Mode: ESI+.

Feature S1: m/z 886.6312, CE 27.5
86.0968, 25 (C5H12N+)
91.9499, 73
123.8424, 19
146.9822, 79 (C2H5NaO4P+)
451.8540, 18
681.5802, 25
703.5638, 100
Best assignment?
C50H90NNaO8P+; most likely C50H90NO8P as [M+Na]+. No structure assigned. Likely class: Glycerophospholipids. Retention time: 848 s.

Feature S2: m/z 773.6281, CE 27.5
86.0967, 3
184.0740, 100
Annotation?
Probably PC O-36:2, C44H86NO7P, as [M+H]+. What was isolated is the M+1 isotope of that ion. The spectrum may be mixed. Retention time: 850 s.

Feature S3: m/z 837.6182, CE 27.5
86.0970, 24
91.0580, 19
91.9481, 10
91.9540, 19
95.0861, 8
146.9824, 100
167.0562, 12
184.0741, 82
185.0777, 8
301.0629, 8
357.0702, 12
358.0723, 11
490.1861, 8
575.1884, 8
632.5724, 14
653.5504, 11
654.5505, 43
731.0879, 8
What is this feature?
Ion formula probably C48H87NO8P+. What was isolated is the M+1 isotope of that ion. Retention time: 852 s.

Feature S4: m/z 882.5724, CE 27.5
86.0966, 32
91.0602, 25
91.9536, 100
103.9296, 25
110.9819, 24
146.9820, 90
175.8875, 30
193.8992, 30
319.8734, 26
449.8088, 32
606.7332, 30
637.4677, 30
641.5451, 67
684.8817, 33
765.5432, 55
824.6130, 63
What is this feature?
Ion formula probably C48H87KNNaO7P+. Another ion of the same compound would help confirm this. Some main peaks are unassigned, so the spectrum may be mixed. Retention time: 853 s.

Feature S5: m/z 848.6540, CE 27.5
86.0967, 5 (C5H12N+)
184.0740, 100 (C5H15NO4P+)
What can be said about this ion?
C50H91NO7P+; most likely C50H90NO7P as [M+H]+. No structure assigned. Likely class: Glycerophospholipids. Retention time: 855 s.

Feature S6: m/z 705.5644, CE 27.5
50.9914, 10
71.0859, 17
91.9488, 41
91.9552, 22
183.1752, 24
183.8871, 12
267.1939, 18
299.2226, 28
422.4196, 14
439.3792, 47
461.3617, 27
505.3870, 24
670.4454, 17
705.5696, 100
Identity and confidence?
Tentatively the lipid PE O-34:1 (C39H78NO7P, [M+H]+). What was isolated is the M+1 isotope of that ion. Retention time: 857 s.

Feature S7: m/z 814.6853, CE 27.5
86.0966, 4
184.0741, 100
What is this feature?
Lipid SM 42:2;O2 (C47H93N2O6P, [M+H]+); chains and positions are not fixed. What was isolated is the M+1 isotope of that ion. The spectrum may be mixed. Retention time: 858 s.

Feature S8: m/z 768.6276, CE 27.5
59.0392, 5
86.0970, 7 (C5H12N+)
91.9528, 21
167.9579, 6
184.0739, 100 (C5H15NO4P+)
186.8746, 7
355.3804, 7
Identity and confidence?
Ion formula probably C45H87NO6P+. Retention time: 860 s.

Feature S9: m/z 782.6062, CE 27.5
57.0340, 22 (C3H5O+)
57.0704, 44 (C4H9+)
69.0701, 4
71.0858, 57 (C5H11+)
83.0858, 5 (C6H11+)
85.1014, 39 (C6H13+)
86.0967, 5 (C5H12N+)
91.9528, 14
99.1170, 6 (C7H15+)
113.1330, 4 (C8H17+)
146.9824, 15
184.0740, 100 (C5H15NO4P+)
294.2767, 4
425.3063, 4
547.6622, 4
597.3033, 4
631.9756, 4
641.5897, 19 (C43H77O3+)
What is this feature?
Ion formula probably C45H85NO7P+. The call may need more than this one scan. Retention time: 862 s.

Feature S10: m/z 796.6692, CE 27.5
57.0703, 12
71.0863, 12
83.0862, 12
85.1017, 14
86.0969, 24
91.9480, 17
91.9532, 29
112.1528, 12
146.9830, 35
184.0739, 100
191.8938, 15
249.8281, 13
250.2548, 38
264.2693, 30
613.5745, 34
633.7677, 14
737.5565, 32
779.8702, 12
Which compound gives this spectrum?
Low-mass fragments fit 86.0969 C5H12N+, 85.1017 C6H13+, 83.0862 C6H11+, 71.0863 C5H11+, 57.0703 C4H9+. Formula: undetermined. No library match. Retention time: 865 s.

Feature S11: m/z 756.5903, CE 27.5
57.0341, 45 (C3H5O+)
57.0704, 100 (C4H9+)
71.0859, 96 (C5H11+)
75.0445, 9 (C3H7O2+)
83.0858, 9 (C6H11+)
85.1015, 77 (C6H13+)
91.9484, 10
91.9544, 8
93.0703, 9 (C7H9+)
95.0860, 9 (C7H11+)
99.1172, 9 (C7H15+)
113.1326, 6 (C8H17+)
127.1487, 7 (C9H19+)
184.0743, 37 (C5H15NO4P+)
332.2958, 10 (C22H38NO+)
339.2890, 37 (C21H39O3+)
372.9045, 5
615.5739, 28 (C41H75O3+)
What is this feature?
The ion is C43H83NO7P+. Likely class: Glycerophospholipids. This scan alone may not settle the call. Retention time: 868 s.

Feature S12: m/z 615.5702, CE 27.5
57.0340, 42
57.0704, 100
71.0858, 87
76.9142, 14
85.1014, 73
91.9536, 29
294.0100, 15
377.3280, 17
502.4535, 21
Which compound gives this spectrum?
Tentative formulas, best first: C41H75O3+ 0.60. Top candidate: [M+H]+ of C41H74O3. Under C41H75O3+: peaks explained: 85.1014 C6H13+, 71.0858 C5H11+, 57.0704 C4H9+, 57.0340 C3H5O+. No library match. Retention time: 868 s.

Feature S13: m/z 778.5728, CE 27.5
57.0703, 19 (C4H9+)
71.0859, 32 (C5H11+)
85.1014, 20 (C6H13+)
91.9499, 24
105.1176, 14
120.9665, 32
164.0089, 57 (C2H8NNaO4P+)
184.0741, 19
250.2532, 100
252.2689, 18 (C17H34N+)
264.2700, 75 (C18H34N+)
394.2069, 17
615.5746, 19
621.4006, 17
637.5508, 50
654.7938, 17
735.5370, 28 (C41H77NaO7P+)
Which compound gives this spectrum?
Ion formula probably C43H82NNaO7P+. Another ion of the same compound would help confirm this. Retention time: 869 s.

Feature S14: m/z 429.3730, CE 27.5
57.0704, 15 (C4H9+)
70.8933, 7
71.0857, 14 (C5H11+)
85.1016, 9 (C6H13+)
85.9122, 7
88.8754, 7
91.9476, 7
91.9528, 16
121.1065, 7
163.1125, 18 (C11H15O+)
165.0914, 100 (C10H13O2+)
202.8451, 8
205.1233, 10 (C13H17O2+)
400.4497, 8
429.3712, 22 (precursor)
What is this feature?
Ion formula probably C29H49O2+. Likely class: Prenol lipids. Retention time: 869 s.
Ranked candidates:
  Cc1c(C)c2c(c(C)c1O)CCC(C)(C=CCC(C)CCCC(C)CCCC(C)C)O2 as [M+H]+, p=0.20
  13-hydroxy-alpha-tocopherol, Cc1c(C)c2c(c(C)c1O)CCC(C)(CCCC(C)CCCC(C)CCCC(C)CO)O2 as [M+H-H2O]+, p=0.04
  Cc1c(C)c2c(c(C)c1O)CCC(C)(CCCC(C)CCCC(C)CCCC(C)(C)O)O2 as [M+H-H2O]+, p=0.03
  Cc1c(C)c2c(c(C)c1O)CCC(C)(CCCC(C)CCCC(C)CCC1CC1C)O2 as [M+H]+, p=0.03
  none of these, p=0.70

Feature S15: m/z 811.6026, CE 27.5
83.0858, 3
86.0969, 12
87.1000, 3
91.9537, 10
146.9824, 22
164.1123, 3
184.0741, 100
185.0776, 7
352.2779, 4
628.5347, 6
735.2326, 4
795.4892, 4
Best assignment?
Probably PC 38:4, C46H84NO8P, as [M+H]+. What was isolated is the M+1 isotope of that ion. Retention time: 875 s.

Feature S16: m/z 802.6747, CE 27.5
86.0967, 4
184.0741, 100 (C5H15NO4P+)
Best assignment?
Probably PC O-38:1, C46H92NO7P, as [M+H]+. This scan alone may not settle the call. The spectrum may be mixed. Retention time: 877 s.

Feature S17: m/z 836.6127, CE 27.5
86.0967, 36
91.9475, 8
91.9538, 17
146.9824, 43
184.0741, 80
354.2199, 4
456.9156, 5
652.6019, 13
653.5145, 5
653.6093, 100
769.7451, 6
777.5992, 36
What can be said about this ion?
Ion formula probably C48H85NO8P+. What was isolated is the M+2 isotope of that ion. The spectrum may be mixed. Retention time: 880 s.

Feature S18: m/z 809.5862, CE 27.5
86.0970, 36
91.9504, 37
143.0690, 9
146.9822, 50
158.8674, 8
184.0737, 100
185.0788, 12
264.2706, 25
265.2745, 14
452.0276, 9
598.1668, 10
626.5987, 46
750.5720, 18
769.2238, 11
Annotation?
Ion formula probably C46H83NO8P+. What was isolated is the M+1 isotope of that ion. Retention time: 889 s.

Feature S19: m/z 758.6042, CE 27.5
86.0966, 3
91.9529, 4
184.0739, 100 (C5H15NO4P+)
Identity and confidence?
Ion formula probably C43H85NO7P+. The spectrum may be mixed. Retention time: 890 s.

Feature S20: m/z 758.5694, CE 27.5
91.9521, 3
184.0739, 100 (C5H15NO4P+)
What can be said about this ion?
C42H81NO8P+; most likely C42H80NO8P as [M+H]+. No structure assigned. Retention time: 894 s.

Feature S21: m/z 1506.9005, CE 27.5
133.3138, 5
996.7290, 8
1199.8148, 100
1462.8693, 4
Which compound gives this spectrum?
C73H133N3NaO27+; most likely C73H133N3O27 as [M+Na]+. No structure assigned. This scan alone may not settle the call. Retention time: 901 s.
Ranked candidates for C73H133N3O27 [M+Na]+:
  CCCCCCCCCCCCCC=CC(O)C(COC1OC(CO)C(OC2OC(CO)C(OC3OC(CO)C(O)C(O)C3NC(C)=O)C(OC3(C(=O)O)CC(O)C(NC(=O)CO)C(C(O)C(O)CO)O3)C2O)C(O)C1O)NC(=O)CCCCCCCCCCCCCCCCCCCCCCC, p=0.15
  none of these, p=0.85

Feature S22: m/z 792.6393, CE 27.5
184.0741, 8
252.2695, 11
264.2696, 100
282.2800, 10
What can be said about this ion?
Ion formula probably C44H89NO8P+. What was isolated is the M+2 isotope of that ion. The spectrum may be mixed. Retention time: 911 s.

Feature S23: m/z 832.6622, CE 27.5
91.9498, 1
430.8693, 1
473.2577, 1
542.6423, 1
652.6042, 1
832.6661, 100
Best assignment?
Ion formula probably C48H91NNaO8+. Another ion of the same compound would help confirm this. Retention time: 913 s.

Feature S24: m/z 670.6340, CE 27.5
60.0449, 74 (C2H6NO+)
76.8896, 15
91.9497, 47
264.2687, 40 (C18H34N+)
282.2797, 100 (C18H36NO+)
300.2914, 28 (C18H38NO2+)
359.3193, 13
542.9404, 15
599.5178, 15
634.6175, 20 (C41H80NO3+)
648.5296, 14
652.6233, 43 (C41H82NO4+)
Best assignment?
C41H84NO5+; most likely C41H83NO5 as [M+H]+. No structure assigned. The spectrum may be mixed. Retention time: 914 s.

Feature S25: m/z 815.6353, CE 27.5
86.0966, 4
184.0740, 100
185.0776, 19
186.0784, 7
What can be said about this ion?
Probably PC 38:2, C46H88NO8P, as [M+H]+. What was isolated is the M+1 isotope of that ion. The spectrum may be mixed. Retention time: 914 s.

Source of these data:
Species: Mus musculus
Instrument: Thermo Q Exactive Orbitrap
Sample: material: blood plasma; medium: linoleic acid-enriched diet; treatment: vehicle; diet: LA; chromatography: Reversed phase; Thermo Acclaim C30 (150 x 2.1mm,3um); sample source: Plasma
Dataset: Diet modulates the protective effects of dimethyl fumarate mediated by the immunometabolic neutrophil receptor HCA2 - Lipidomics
